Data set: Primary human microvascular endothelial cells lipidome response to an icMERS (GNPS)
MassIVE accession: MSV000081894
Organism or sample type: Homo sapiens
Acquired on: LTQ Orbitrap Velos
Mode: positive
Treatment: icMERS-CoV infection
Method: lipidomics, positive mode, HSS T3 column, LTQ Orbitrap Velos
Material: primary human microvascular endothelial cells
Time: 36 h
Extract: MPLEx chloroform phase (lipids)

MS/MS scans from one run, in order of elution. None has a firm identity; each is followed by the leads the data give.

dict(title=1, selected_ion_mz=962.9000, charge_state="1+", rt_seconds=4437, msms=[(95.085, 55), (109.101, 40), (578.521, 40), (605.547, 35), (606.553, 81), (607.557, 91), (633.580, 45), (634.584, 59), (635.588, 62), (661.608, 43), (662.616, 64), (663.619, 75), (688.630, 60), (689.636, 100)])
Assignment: Composition C61H118NO6+; not identified further. The selected precursor is its M+2 isotope peak.

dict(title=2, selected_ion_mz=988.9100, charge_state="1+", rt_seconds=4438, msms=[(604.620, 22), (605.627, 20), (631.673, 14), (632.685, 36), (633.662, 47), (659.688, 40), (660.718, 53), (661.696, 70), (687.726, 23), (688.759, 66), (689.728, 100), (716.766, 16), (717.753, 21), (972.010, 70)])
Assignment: Best ion formula, uncertain: C63H120NO6+. The selected precursor is its M+2 isotope peak.

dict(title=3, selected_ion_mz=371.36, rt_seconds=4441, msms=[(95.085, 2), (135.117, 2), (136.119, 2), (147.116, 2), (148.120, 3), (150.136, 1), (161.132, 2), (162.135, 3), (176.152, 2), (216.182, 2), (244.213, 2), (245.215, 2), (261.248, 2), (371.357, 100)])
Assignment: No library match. No formula scored well. Small ions: 161.132 C12H17+, 147.116 C11H15+, 135.117 C10H15+, 95.085 C7H11+.

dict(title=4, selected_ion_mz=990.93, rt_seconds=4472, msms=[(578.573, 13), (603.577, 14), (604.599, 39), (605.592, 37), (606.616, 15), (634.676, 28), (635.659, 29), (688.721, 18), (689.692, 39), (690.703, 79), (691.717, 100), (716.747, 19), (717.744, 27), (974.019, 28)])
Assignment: Best ion formula, uncertain: C63H122NO6+. The selected precursor is its M+2 isotope peak.

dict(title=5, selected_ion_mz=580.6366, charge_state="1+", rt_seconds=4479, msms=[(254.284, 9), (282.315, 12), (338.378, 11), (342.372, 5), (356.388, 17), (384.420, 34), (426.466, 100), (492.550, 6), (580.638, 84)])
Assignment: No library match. No formula scored well.

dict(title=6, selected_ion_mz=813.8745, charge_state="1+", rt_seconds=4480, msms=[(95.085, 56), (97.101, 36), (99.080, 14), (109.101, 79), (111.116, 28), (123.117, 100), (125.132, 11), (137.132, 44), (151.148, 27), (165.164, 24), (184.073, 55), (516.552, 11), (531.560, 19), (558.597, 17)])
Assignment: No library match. No formula scored well. Small ions: 165.164 C12H21+, 151.148 C11H19+, 137.132 C10H17+, 125.132 C9H17+, 123.117 C9H15+, 111.116 C8H15+, 109.101 C8H13+, 97.101 C7H13+, 95.085 C7H11+.

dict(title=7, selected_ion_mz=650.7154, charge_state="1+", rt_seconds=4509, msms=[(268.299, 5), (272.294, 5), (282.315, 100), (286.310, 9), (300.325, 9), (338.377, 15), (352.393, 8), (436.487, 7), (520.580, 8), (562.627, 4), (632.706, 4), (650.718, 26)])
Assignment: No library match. No formula scored well.

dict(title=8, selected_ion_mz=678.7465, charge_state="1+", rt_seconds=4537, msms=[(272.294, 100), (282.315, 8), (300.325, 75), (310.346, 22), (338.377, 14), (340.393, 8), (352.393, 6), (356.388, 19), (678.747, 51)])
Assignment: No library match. No formula scored well.

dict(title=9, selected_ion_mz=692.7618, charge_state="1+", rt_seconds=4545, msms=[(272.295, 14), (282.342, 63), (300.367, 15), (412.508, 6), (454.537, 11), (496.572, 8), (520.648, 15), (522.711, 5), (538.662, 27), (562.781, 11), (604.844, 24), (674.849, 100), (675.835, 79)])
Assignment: Likely inorganic or metal-containing ion. Estimated probability 0.65.

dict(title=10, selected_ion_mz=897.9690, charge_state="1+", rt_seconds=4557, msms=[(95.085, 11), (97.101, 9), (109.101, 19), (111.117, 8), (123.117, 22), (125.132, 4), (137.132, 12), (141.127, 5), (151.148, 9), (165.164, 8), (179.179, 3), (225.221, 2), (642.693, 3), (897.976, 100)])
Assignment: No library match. No formula scored well. Small ions: 165.164 C12H21+, 151.148 C11H19+, 141.127 C9H17O+, 137.132 C10H17+, 125.132 C9H17+, 123.117 C9H15+, 111.117 C8H15+, 109.101 C8H13+, 97.101 C7H13+, 95.085 C7H11+.

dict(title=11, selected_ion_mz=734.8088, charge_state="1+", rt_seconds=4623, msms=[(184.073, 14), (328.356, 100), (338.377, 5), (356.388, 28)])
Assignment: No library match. No formula scored well.

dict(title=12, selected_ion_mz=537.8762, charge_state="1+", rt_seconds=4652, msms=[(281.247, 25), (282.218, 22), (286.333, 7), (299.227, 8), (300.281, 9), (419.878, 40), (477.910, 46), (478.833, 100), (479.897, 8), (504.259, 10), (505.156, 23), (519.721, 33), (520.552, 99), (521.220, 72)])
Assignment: Likely inorganic or metal-containing ion. This scan alone may not settle the call. Estimated probability 0.78.

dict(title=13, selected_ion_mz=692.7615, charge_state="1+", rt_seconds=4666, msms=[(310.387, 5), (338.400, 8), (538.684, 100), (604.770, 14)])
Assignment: Likely inorganic or metal-containing ion. This scan alone may not settle the call. Estimated probability 0.78.

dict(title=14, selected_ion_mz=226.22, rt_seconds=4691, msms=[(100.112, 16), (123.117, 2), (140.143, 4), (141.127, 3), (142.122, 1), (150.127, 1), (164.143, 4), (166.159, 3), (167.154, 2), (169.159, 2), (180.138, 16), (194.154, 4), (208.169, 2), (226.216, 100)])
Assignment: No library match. No formula scored well.

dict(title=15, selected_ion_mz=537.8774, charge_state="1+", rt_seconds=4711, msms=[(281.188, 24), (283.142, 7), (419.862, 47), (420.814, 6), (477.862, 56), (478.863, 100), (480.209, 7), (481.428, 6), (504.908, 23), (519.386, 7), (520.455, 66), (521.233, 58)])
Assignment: Likely inorganic or metal-containing ion. This scan alone may not settle the call. Estimated probability 0.78.

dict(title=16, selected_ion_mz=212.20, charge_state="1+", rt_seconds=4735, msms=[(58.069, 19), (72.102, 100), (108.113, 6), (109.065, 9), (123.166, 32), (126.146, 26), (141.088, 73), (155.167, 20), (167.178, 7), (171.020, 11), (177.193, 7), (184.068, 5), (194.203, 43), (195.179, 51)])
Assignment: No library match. No formula scored well. Small ions: 167.178 C12H23+.

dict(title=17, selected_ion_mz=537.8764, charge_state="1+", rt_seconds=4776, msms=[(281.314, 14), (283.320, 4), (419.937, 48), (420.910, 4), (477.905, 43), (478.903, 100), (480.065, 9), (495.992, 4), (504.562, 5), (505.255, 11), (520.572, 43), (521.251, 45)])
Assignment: Likely inorganic or metal-containing ion. This scan alone may not settle the call. Estimated probability 0.78.

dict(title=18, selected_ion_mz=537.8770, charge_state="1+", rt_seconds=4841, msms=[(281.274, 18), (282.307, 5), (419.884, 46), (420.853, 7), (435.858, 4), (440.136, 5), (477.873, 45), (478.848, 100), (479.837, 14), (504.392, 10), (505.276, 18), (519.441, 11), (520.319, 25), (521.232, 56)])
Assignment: Likely inorganic or metal-containing ion. This scan alone may not settle the call. Estimated probability 0.78.

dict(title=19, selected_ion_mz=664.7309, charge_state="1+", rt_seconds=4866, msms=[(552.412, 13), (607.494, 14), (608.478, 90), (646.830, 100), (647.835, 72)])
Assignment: Likely inorganic or metal-containing ion. Estimated probability 0.80.

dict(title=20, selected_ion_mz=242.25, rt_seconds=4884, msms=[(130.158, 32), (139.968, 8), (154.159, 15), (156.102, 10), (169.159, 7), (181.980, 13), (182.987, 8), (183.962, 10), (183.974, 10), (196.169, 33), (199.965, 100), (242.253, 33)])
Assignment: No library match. No formula scored well. Small ions: 169.159 C11H21O+.

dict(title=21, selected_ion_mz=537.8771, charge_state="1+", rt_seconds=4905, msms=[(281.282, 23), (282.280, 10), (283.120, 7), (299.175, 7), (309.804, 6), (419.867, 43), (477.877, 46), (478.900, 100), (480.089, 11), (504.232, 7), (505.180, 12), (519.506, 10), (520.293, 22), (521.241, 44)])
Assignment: Likely inorganic or metal-containing ion. This scan alone may not settle the call. Estimated probability 0.78.

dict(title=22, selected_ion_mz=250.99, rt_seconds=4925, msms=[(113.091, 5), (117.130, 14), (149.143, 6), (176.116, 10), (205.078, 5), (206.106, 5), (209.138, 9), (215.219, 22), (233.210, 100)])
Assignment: Likely inorganic or metal-containing ion. This scan alone may not settle the call. Estimated probability 0.78.

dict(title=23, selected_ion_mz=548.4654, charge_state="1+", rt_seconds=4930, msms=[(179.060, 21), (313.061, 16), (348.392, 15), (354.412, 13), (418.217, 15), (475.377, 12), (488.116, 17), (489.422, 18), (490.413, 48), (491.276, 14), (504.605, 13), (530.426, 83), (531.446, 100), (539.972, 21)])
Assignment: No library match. No formula scored well.

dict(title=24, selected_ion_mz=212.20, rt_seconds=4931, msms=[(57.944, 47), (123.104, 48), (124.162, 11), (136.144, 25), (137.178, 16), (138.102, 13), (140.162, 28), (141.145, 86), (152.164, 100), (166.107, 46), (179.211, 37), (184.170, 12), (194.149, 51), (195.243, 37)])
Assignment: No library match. No formula scored well.

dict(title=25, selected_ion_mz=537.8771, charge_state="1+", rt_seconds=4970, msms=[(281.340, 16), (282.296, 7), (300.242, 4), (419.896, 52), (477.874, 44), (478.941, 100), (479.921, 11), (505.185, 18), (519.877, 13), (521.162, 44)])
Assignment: Likely inorganic or metal-containing ion. This scan alone may not settle the call. Estimated probability 0.78.

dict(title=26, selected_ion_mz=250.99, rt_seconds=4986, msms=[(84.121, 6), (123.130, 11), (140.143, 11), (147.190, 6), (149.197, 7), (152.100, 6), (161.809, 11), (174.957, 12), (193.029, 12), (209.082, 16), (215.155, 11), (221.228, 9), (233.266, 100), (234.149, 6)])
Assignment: Likely inorganic or metal-containing ion. This scan alone may not settle the call. Estimated probability 0.78.

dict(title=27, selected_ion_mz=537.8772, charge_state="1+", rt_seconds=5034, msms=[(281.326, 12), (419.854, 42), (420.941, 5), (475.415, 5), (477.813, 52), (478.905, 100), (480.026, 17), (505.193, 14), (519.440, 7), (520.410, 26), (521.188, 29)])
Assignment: Likely inorganic or metal-containing ion. This scan alone may not settle the call. Estimated probability 0.78.

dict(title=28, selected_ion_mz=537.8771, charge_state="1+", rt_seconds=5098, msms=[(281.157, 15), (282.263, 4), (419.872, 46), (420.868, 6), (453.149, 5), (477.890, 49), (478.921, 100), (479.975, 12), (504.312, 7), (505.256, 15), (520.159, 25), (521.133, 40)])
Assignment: Likely inorganic or metal-containing ion. This scan alone may not settle the call. Estimated probability 0.78.

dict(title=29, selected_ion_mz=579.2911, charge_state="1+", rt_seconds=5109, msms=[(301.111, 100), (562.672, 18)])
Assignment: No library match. No formula scored well.
